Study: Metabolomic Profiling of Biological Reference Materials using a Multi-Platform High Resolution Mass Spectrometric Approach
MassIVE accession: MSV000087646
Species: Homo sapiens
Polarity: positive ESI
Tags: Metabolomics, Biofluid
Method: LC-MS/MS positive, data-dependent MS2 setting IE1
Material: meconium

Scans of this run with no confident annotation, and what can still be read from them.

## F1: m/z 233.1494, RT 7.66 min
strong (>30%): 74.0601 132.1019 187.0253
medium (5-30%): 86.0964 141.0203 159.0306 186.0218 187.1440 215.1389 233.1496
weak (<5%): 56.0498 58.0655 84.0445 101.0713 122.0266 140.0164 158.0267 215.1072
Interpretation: C10H21N2O4+; most likely C10H20N2O4 as [M+H]+. No structure assigned. Likely class: Carboxylic acids and derivatives.
Chance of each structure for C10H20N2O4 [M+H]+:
  Threonylleucine, CC(C)CC(NC(=O)C(N)C(C)O)C(=O)O, p=0.14
  2-[(3-amino-2-hydroxybutanoyl)amino]-4-methylpentanoic acid, CC(C)CC(NC(=O)C(O)C(C)N)C(=O)O, p=0.09
  not listed, p=0.77
Peaks:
  56.0498 C3H6N+ (loss of C7H15NO4)
  74.0601 C3H8NO+ (loss of C7H13NO3)
  86.0964 C5H12N+ (loss of C5H9NO4)
  132.1019 C6H14NO2+ (loss of C4H7NO2)
  187.1440 C9H19N2O2+ (loss of CH2O2)
  215.1389 C10H19N2O3+ (loss of H2O)
  233.1496 C10H21N2O4+ precursor

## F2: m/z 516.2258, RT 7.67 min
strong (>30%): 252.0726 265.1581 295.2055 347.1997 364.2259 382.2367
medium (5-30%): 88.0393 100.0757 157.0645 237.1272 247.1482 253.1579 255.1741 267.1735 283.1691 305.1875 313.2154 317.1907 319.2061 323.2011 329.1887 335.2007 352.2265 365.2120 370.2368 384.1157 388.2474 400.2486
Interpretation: Fragments with one fitting formula: 100.0757 C5H10NO+, 88.0393 C3H6NO2+. No confident formula. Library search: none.

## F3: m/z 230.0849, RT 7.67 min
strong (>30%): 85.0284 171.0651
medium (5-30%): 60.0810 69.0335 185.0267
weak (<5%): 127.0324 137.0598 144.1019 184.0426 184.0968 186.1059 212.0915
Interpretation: Precursor loses C2H7N to 185.0267. Fragments with one fitting formula: 85.0284 C4H5O2+, 69.0335 C4H5O+, 60.0810 C3H10N+. Possible markers: 85.0284 (the acylcarnitine marker). No confident formula. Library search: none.

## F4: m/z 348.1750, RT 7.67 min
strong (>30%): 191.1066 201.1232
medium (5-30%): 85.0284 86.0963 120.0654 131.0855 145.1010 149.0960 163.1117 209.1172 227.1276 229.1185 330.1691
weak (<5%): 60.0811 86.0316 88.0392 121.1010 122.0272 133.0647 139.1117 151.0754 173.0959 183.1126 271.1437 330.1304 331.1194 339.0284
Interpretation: Tentative composition C14H26N3O7+. This scan alone may not settle the call.
Chance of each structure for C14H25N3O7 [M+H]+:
  Asp-Leu-Thr, CC(C)CC(NC(=O)C(N)CC(=O)O)C(=O)NC(C(=O)O)C(C)O, p=0.09
  Asp-Ile-Thr, CCC(C)C(NC(=O)C(N)CC(=O)O)C(=O)NC(C(=O)O)C(C)O, p=0.06
  not listed, p=0.85
Peaks:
  85.0284 C4H5O2+
  86.0963 C5H12N+
  120.0654 C4H10NO3+
  121.1010 C9H13+
  131.0855 C10H11+
  145.1010 C11H13+
  149.0960 C10H13O+ (loss of C4H13N3O6)
  163.1117 C11H15O+ (loss of C3H11N3O6)
  191.1066 C12H15O2+ (loss of C2H11N3O5)
  201.1232 C9H17N2O3+ (loss of C5H9NO4)
  209.1172 C12H17O3+ (loss of C2H9N3O4)
  227.1276 C12H19O4+ (loss of C2H7N3O3)
  229.1185 C10H17N2O4+ (loss of C4H9NO3)

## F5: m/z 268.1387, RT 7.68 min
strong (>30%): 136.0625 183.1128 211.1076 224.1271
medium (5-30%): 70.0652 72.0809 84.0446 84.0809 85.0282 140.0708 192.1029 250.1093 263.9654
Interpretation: Fragments with one fitting formula: 140.0708 C7H10NO2+, 84.0809 C5H10N+, 84.0446 C4H6NO+, 72.0809 C4H10N+, 70.0652 C4H8N+. Possible markers: 70.0652 (proline immonium). No confident formula. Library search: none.

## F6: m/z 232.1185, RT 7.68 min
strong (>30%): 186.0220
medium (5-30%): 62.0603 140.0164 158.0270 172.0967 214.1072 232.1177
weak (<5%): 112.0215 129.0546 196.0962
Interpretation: Tentative composition C10H18NO5+. This scan alone may not settle the call. Much of the strong signal is not assigned to this ion.

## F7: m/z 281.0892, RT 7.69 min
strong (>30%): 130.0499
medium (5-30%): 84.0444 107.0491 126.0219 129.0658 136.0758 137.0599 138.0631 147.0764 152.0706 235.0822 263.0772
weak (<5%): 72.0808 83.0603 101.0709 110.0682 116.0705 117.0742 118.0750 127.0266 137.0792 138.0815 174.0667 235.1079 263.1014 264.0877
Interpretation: Tentative composition C10H18NO6S+. What was isolated is the M+1 isotope of that ion.

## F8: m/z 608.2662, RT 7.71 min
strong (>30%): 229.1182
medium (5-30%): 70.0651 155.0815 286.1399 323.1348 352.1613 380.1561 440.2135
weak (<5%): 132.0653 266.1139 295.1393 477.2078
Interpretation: Fragments with one fitting formula: 155.0815 C7H11N2O2+, 70.0651 C4H8N+. No confident formula. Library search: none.

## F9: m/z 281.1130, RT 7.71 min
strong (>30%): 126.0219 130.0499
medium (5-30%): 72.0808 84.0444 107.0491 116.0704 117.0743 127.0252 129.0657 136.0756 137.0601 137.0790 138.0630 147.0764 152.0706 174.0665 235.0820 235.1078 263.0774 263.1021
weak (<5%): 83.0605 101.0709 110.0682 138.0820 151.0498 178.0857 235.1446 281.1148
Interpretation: C13H17N2O5+; most likely C13H16N2O5 as [M+H]+. No structure assigned. This scan alone may not settle the call.
Peaks:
  72.0808 C4H10N+
  84.0444 C4H6NO+ (loss of C9H11NO4)
  107.0491 C7H7O+ (loss of C6H10N2O4)
  116.0704 C5H10NO2+ (loss of C8H7NO3)
  129.0657 C5H9N2O2+ (loss of C8H8O3)
  130.0499 C5H8NO3+ (loss of C8H9NO2)
  136.0756 C8H10NO+ (loss of C5H7NO4)
  137.0601 C8H9O2+ (loss of C5H8N2O3)
  147.0764 C5H11N2O3+ (loss of C8H6O2)
  152.0706 C8H10NO2+ (loss of C5H7NO3)
  235.1078 C12H15N2O3+ (loss of CH2O2)
  263.1021 C13H15N2O4+ (loss of H2O)
  281.1148 C13H17N2O5+ precursor

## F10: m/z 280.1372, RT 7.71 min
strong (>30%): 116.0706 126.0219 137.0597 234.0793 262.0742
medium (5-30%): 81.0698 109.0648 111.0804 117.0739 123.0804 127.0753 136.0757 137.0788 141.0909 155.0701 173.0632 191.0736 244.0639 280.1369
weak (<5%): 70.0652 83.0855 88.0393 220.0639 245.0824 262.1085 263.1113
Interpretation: Fragments with one fitting formula: 141.0909 C8H13O2+, 136.0757 C8H10NO+, 127.0753 C7H11O2+, 123.0804 C8H11O+, 116.0706 C5H10NO2+, 111.0804 C7H11O+, 109.0648 C7H9O+, 81.0698 C6H9+. Possible markers: 136.0757 (tyrosine immonium). No confident formula. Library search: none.

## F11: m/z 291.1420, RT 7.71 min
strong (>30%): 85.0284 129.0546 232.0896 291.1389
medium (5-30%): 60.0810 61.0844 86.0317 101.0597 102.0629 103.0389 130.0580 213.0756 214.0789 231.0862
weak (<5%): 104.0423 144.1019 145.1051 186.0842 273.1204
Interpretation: Fragments with one fitting formula: 129.0546 C6H9O3+, 103.0389 C4H7O3+, 101.0597 C5H9O2+, 85.0284 C4H5O2+, 60.0810 C3H10N+. Possible markers: 85.0284 (the acylcarnitine marker). No confident formula. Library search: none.

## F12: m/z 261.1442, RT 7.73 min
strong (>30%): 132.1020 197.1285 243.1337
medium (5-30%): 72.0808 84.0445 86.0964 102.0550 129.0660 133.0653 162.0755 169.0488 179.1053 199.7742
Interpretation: Tentatively Glu-Leu, CC(C)CC(NC(=O)C(N)CCC(=O)O)C(=O)O or a related isomer (C11H20N2O5, [M+H]+).
Chance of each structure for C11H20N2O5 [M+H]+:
  Glu-Leu, CC(C)CC(NC(=O)C(N)CCC(=O)O)C(=O)O, p=0.54
  glutamylisoleucine, CCC(C)C(NC(=O)C(N)CCC(=O)O)C(=O)O, p=0.06
  not listed, p=0.40
Peaks:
  72.0808 C4H10N+ (loss of C7H11NO5)
  84.0445 C4H6NO+ (loss of C7H15NO4)
  86.0964 C5H12N+ (loss of C6H9NO5)
  102.0550 C4H8NO2+ (loss of C7H13NO3)
  129.0660 C5H9N2O2+ (loss of C6H12O3)
  132.1020 C6H14NO2+ (loss of C5H7NO3)
  133.0653 C9H9O+ (loss of C2H12N2O4)
  162.0755 C6H12NO4+ (loss of C5H9NO)
  169.0488 C8H9O4+ (loss of C3H12N2O)
  197.1285 C10H17N2O2+ (loss of CH2O2 + H2O)
  243.1337 C11H19N2O4+ (loss of H2O)

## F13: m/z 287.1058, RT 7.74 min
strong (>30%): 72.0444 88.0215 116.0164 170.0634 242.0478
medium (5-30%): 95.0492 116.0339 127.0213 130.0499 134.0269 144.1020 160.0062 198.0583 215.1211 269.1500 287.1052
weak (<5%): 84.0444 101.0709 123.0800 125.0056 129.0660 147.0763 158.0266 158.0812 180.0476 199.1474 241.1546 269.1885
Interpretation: C12H19N2O4S+; most likely C12H18N2O4S as [M+H]+. No structure assigned.
Chance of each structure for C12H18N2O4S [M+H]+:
  CN(C)Cc1ccc(CSCCNC(=O)C(=O)O)o1 (in silico), p=0.22
  not listed, p=0.78
Peaks:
  72.0444 C3H6NO+
  88.0215 C3H6NS+ (loss of C9H13NO4)
  95.0492 C6H7O+ (loss of C6H12N2O3S)
  116.0164 C4H6NOS+ (loss of C8H13NO3)
  116.0339 C4H6NO3+ (loss of C8H13NOS)
  127.0213 C6H7OS+ (loss of C6H12N2O3)
  130.0499 C5H8NO3+ (loss of C7H11NOS)
  134.0269 C4H8NO2S+ (loss of C8H11NO2)
  144.1020 C7H14NO2+ (loss of C5H5NO2S)
  160.0062 C5H6NO3S+ (loss of C7H13NO)
  170.0634 C8H12NOS+ (loss of C4H7NO3)
  198.0583 C9H12NO2S+ (loss of C3H7NO2)
  215.1211 C10H19N2OS+ (loss of C2O3)
  242.0478 C10H12NO4S+ (loss of C2H7N)
  287.1052 C12H19N2O4S+ precursor

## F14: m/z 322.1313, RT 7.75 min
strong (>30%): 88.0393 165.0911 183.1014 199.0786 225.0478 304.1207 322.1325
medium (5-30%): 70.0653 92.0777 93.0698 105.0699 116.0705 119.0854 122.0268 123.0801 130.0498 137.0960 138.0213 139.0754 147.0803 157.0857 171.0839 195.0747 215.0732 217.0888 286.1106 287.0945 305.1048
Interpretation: Tentative composition C13H24NO6S+.
Peaks:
  70.0653 C4H8N+
  88.0393 C3H6NO2+
  93.0698 C7H9+
  105.0699 C8H9+
  116.0705 C5H10NO2+
  119.0854 C9H11+
  122.0268 C3H8NO2S+
  123.0801 C8H11O+ (loss of C5H13NO5S)
  130.0498 C5H8NO3+ (loss of C8H16O3S)
  137.0960 C9H13O+ (loss of C4H11NO5S)
  138.0213 C3H8NO3S+ (loss of C10H16O3)
  139.0754 C8H11O2+ (loss of C5H13NO4S)
  147.0803 C10H11O+ (loss of C3H13NO5S)
  157.0857 C8H13O3+ (loss of C5H11NO3S)
  165.0911 C10H13O2+ (loss of C3H11NO4S)
  171.0839 C9H15OS+ (loss of C4H9NO5)
  183.1014 C10H15O3+ (loss of C3H9NO3S)
  199.0786 C10H15O2S+ (loss of C3H9NO4)
  215.0732 C10H15O3S+ (loss of C3H9NO3)
  217.0888 C10H17O3S+ (loss of C3H7NO3)
  286.1106 C13H20NO4S+ (loss of 2 H2O)
  287.0945 C13H19O5S+ (loss of H2O + NH3)
  304.1207 C13H22NO5S+ (loss of H2O)
  305.1048 C13H21O6S+ (loss of NH3)
  322.1325 C13H24NO6S+ precursor

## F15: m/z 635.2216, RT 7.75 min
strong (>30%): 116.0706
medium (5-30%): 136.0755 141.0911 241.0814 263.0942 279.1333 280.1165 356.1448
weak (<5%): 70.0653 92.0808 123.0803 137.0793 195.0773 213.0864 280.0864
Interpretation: Fragments with one fitting formula: 141.0911 C8H13O2+, 136.0755 C8H10NO+, 116.0706 C5H10NO2+. No confident formula. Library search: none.

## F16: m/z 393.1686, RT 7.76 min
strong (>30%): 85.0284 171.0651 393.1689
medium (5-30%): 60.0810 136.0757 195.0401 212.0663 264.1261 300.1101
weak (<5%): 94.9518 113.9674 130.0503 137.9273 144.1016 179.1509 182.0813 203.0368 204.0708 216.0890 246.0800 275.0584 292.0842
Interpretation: C16H29N2O7S+; most likely C16H28N2O7S as [M+H]+. No structure assigned.
Chance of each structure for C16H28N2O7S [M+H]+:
  CC(=O)NC(CSC(C)CC(=O)OC(CC(=O)[O-])C[N+](C)(C)C)C(=O)O (in silico), p=0.15
  CC(=O)NC(CSCC(C)C(=O)OC(CC(=O)[O-])C[N+](C)(C)C)C(=O)O (in silico), p=0.04
  not listed, p=0.81
Peaks:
  60.0810 C3H10N+
  85.0284 C4H5O2+
  130.0503 C5H8NO3+
  136.0757 C8H10NO+
  144.1016 C7H14NO2+
  171.0651 C8H11O4+
  182.0813 C9H12NO3+
  195.0401 C8H7N2O4+ (loss of C8H22O3S)
  203.0368 C8H11O4S+ (loss of C8H18N2O3)
  212.0663 C14H12S+•
  246.0800 C10H16NO4S+ (loss of C6H13NO3)
  264.1261 C11H22NO4S+ (loss of C5H7NO3)
  275.0584 C11H15O6S+ (loss of C5H14N2O)
  292.0842 C11H18NO6S+ (loss of C5H11NO)
  300.1101 C10H22NO7S+ (loss of C6H7N)
  393.1689 C16H29N2O7S+ precursor

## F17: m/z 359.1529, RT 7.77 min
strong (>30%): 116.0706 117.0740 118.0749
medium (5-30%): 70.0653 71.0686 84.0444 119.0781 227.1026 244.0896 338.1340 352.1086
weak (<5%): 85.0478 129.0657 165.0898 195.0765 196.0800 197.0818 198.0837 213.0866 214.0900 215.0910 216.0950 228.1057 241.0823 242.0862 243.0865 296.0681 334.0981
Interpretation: Fragments with one fitting formula: 116.0706 C5H10NO2+, 84.0444 C4H6NO+, 70.0653 C4H8N+. Possible markers: 84.0444 (glutamate or glutamine fragment), 70.0653 (proline immonium). No confident formula. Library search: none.

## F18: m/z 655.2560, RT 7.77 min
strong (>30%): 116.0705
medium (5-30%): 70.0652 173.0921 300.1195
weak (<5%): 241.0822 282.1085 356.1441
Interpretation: Fragments with one fitting formula: 173.0921 C7H13N2O3+, 116.0705 C5H10NO2+, 70.0652 C4H8N+. No confident formula. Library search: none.

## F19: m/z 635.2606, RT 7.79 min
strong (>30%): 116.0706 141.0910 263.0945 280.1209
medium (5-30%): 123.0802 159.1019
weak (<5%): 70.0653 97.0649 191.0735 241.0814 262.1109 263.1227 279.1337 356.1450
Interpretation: Fragments with one fitting formula: 159.1019 C8H15O3+, 141.0910 C8H13O2+, 123.0802 C8H11O+, 116.0706 C5H10NO2+. No confident formula. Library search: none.
